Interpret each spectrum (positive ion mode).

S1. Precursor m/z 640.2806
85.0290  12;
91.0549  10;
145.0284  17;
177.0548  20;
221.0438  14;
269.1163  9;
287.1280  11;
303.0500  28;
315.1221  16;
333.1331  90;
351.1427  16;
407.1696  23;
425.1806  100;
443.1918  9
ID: C27H46NO16+; most likely C27H42O16 as [M+NH4]+. No structure assigned. (p = 0.94). CE 27.5.
Fragment ions: 443.1918: C21H31O10+; 333.1331: C18H21O6+; 315.1221: C18H19O5+; 303.0500: C15H11O7+; 287.1280: C17H19O4+; 221.0438: C11H9O5+; 177.0548: C10H9O3+; 145.0284: C9H5O2+; 91.0549: C7H7+; 85.0290: C4H5O2+

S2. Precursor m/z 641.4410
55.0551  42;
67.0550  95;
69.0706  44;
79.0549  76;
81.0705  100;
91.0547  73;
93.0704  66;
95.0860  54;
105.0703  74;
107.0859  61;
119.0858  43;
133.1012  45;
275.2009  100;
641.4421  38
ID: C39H61O7+; most likely C39H60O7 as [M+H]+. No structure assigned. (p = 0.71). CE 27.5.
Structure candidates for C39H60O7 [M+H]+, most likely first: CCC=CCC1C(=O)C=CC1CCCCCCCC(=O)OCC(CO)OC(=O)CCCCCCCC1C=CC(=O)C1CC=CCC (in silico), p=0.13; CCC=CCC1C(=O)C=CC1CCCCCCCC(=O)OCC(O)COC(=O)CCCCCCCC1C=CC(=O)C1CC=CCC (in silico), p=0.04; not listed, p=0.83
Fragment ions: 641.4421: precursor; 275.2009: C18H27O2+; 133.1012: C10H13+; 119.0858: C9H11+; 107.0859: C8H11+; 105.0703: C8H9+; 95.0860: C7H11+; 93.0704: C7H9+; 91.0547: C7H7+; 81.0705: C6H9+; 79.0549: C6H7+; 69.0706: C5H9+; 67.0550: C5H7+; 55.0551: C4H7+

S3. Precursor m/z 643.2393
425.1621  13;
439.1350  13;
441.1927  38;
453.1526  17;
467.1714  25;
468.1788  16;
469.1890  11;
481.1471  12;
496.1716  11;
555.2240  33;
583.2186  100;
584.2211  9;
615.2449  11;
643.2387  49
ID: Tentative composition C34H35N4O9+. (p = 0.81). CE 27.5.
Fragment ions: 643.2387: precursor; 615.2449: C33H35N4O8+ (CO lost); 583.2186: C32H31N4O7+ (C2H4O2 lost); 555.2240: C31H31N4O6+ (C3H4O3 lost); 496.1716: C25H26N3O8+; 481.1471: C24H23N3O8+•; 453.1526: C23H23N3O7+•; 441.1927: C26H25N4O3+

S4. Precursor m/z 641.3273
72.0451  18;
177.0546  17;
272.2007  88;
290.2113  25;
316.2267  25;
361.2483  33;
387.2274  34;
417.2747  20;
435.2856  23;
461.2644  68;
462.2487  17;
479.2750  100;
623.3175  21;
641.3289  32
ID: Mass differences fit H2O to 623.3175, C6H10O5 to 479.2750, C6H12O6 to 461.2644. Candidate ion formulas, none certain: C31H49N2O12+ 0.79. Under C31H49N2O12+: fragment formulas: 623.3175 C31H47N2O11+, 479.2750 C25H39N2O7+, 462.2487 C25H36NO7+, 461.2644 C25H37N2O6+, 435.2856 C24H39N2O5+, 417.2747 C24H37N2O4+, 387.2274 C22H31N2O4+, 361.2483 C21H33N2O3+, 316.2267 C20H30NO2+, 290.2113 C18H28NO2+, 272.2007 C18H26NO+, 177.0546 C10H9O3+, 72.0451 C3H6NO+. CE 27.5.

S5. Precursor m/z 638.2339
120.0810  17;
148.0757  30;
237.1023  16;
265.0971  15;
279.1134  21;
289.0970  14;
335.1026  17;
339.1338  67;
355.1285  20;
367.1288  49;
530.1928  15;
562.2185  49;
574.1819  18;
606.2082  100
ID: Tentative composition C32H36N3O11+. (p = 0.59). CE 27.5.
Fragment ions: 606.2082: C31H32N3O10+ (CH4O lost); 574.1819: C30H28N3O9+ (C2H8O2 lost); 562.2185: C30H32N3O8+ (C2H4O3 lost); 530.1928: C29H28N3O7+; 367.1288: C20H19N2O5+; 355.1285: C19H19N2O5+; 339.1338: C19H19N2O4+; 335.1026: C19H15N2O4+; 289.0970: C18H13N2O2+; 279.1134: C17H15N2O2+; 265.0971: C16H13N2O2+; 237.1023: C15H13N2O+; 148.0757: C9H10NO+; 120.0810: C8H10N+

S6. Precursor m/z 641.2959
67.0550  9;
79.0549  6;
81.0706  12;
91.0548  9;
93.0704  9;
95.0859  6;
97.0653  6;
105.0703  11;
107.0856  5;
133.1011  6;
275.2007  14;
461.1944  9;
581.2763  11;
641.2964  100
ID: C36H41N4O7+; most likely C36H40N4O7 as [M+H]+. No structure assigned. (p = 0.77). CE 27.5.
Structure candidates for C36H40N4O7 [M+H]+, most likely first: CC(=O)OC(C)C1=C(C)c2cc3[nH]c(cc4[nH]c(cc5nc(cc1n2)C(C)=C5CCC(=O)O)c(CCC(=O)O)c4C)c(C)c3C(C)O, p=0.09; CCC1c2cc3[nH]c4c(c3C)C(=O)C(O)(C(=O)OC)c4c3nc(cc4[nH]c(cc(n2)C1C)c(C(C)=O)c4C)C(C)C3CCC(=O)OC, p=0.05; CC(=O)OC(C)c1c(C)c2cc3nc(cc4nc(cc5[nH]c(cc1[nH]2)c(C)c5C(C)O)C(C)=C4CCC(=O)O)C(CCC(=O)O)=C3C (in silico), p=0.05; CC(O)=C1C2=NC(=Cc3[nH]c(c(CCC(=O)O)c3C)C=C3N=C(C=C4N=C1C(C(C)O)=C4C)C(C)=C3CCC(=O)O)C(C(C)O)=C2C, p=0.04; not listed, p=0.77
Fragment ions: 641.2964: precursor; 581.2763: C34H37N4O5+ (C2H4O2 lost); 461.1944: C26H27N3O5+•; 275.2007: C18H27O2+; 133.1011: C10H13+; 107.0856: C8H11+; 105.0703: C8H9+; 97.0653: C6H9O+; 95.0859: C7H11+; 93.0704: C7H9+; 91.0548: C7H7+; 81.0706: C6H9+; 79.0549: C6H7+; 67.0550: C5H7+

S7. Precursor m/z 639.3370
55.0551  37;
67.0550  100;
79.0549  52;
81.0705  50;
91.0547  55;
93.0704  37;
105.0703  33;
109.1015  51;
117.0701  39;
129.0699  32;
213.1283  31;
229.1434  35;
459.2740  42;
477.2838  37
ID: Mass differences fit C6H10O5 to 477.2838, C6H12O6 to 459.2740. By mass alone: 129.0699 C10H9+, 117.0701 C9H9+, 109.1015 C8H13+, 105.0703 C8H9+, 93.0704 C7H9+, 91.0547 C7H7+, 81.0705 C6H9+. CE 27.5.

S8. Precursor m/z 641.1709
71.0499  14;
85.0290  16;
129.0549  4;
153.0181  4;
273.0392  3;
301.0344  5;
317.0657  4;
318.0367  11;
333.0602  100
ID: [M+H]+ of C28H32O17; probably laricitrin 3-O-rutinoside, COc1cc(-c2oc3cc(O)cc(O)c3c(=O)c2OC2OC(COC3OC(C)C(O)C(O)C3O)C(O)C(O)C2O)cc(O)c1O or a near isomer. Class: Flavonoids. (p = 0.82). CE 27.5.
Fragment ions: 333.0602: C16H13O8+; 318.0367: C15H10O8+•; 317.0657: C16H13O7+; 301.0344: C15H9O7+; 153.0181: C7H5O4+; 85.0290: C4H5O2+; 71.0499: C4H7O+

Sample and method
Source given for the study: Sesbania cannabina
Acquired on: Q Exactive
Project: Reference metabolome of Sesbania cannabina, several tissues, redundant spectra removed
